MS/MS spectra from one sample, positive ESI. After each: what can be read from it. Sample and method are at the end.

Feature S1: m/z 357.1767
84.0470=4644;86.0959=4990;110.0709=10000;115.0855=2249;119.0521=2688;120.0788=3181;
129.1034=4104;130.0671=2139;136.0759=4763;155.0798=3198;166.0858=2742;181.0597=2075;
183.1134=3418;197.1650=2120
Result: Small ions: 110.0709 C5H8N3+, 86.0959 C5H12N+. Often a marker: 110.0709 (histidine immonium), 86.0959 (leucine or isoleucine immonium); isomers are possible. Eluted at 3.1 min.

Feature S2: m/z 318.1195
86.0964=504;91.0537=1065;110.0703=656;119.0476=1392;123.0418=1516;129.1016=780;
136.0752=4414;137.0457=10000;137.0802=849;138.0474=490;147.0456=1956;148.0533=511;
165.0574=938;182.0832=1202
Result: Small ions: 137.0457 C5H5N4O+, 136.0752 C8H10NO+, 129.1016 C6H13N2O+, 91.0537 C7H7+, 86.0964 C5H12N+. Often a marker: 136.0752 (tyrosine immonium); isomers are possible. Eluted at 0.4 min.

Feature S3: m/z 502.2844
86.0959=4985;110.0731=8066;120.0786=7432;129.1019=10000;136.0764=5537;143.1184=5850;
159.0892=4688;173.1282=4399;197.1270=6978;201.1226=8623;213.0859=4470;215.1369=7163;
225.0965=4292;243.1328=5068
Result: Ion formula probably C22H40N5O8+. A better scan would help confirm this. Eluted at 3.4 min.
Assigned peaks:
  86.0959 C5H12N+
  129.1019 C6H13N2O+
  143.1184 C7H15N2O+
  173.1282 C8H17N2O2+
  197.1270 C10H17N2O2+
  201.1226 C9H17N2O3+
  213.0859 C9H13N2O4+
  225.0965 C8H17O7+
  243.1328 C11H19N2O4+

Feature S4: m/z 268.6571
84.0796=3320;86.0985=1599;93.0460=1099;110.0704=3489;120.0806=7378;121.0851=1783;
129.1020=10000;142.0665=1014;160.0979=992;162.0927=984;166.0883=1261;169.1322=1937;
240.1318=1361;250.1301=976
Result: Not annotated. Eluted at 3.0 min.

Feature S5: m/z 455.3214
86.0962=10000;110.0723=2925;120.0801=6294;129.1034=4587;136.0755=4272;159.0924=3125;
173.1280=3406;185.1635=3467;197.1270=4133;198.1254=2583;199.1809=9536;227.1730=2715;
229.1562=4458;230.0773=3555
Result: Small ions: 173.1280 C8H17N2O2+, 136.0755 C8H10NO+, 120.0801 C8H10N+, 86.0962 C5H12N+. Often a marker: 136.0755 (tyrosine immonium), 120.0801 (phenylalanine immonium), 86.0962 (leucine or isoleucine immonium); isomers are possible. Eluted at 4.0 min.

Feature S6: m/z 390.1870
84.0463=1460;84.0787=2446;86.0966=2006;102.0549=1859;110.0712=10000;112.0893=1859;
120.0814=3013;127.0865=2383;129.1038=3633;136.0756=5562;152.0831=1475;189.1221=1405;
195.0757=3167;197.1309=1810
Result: Small ions: 136.0756 C8H10NO+, 127.0865 C6H11N2O+, 110.0712 C5H8N3+, 102.0549 C4H8NO2+, 86.0966 C5H12N+. Often a marker: 136.0756 (tyrosine immonium), 110.0712 (histidine immonium), 86.0966 (leucine or isoleucine immonium); isomers are possible. Eluted at 2.8 min.

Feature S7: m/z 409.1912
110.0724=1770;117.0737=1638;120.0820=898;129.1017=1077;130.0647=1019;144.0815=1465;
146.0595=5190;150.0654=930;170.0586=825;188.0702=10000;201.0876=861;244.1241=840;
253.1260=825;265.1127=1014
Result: Small ions: 150.0654 C7H8N3O+, 130.0647 C9H8N+, 129.1017 C6H13N2O+. Eluted at 2.6 min.

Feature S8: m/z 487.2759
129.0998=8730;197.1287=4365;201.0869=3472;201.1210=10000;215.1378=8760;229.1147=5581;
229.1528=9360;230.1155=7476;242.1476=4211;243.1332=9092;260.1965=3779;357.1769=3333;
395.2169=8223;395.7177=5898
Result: No confident match or formula. Eluted at 2.9 min.

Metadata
Organism: Homo sapiens
Instrument: maXis
Study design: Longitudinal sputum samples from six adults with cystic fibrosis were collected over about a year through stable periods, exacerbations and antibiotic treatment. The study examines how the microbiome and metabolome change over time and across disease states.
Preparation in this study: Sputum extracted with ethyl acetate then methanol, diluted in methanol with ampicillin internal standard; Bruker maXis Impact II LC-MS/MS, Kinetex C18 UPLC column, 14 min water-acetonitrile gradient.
Clinical group: cystic fibrosis
Extract: ethyl acetate and methanol
Material: sputum
Method: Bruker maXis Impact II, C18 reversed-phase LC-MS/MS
Title: Longitudinal CF Sputum Samples
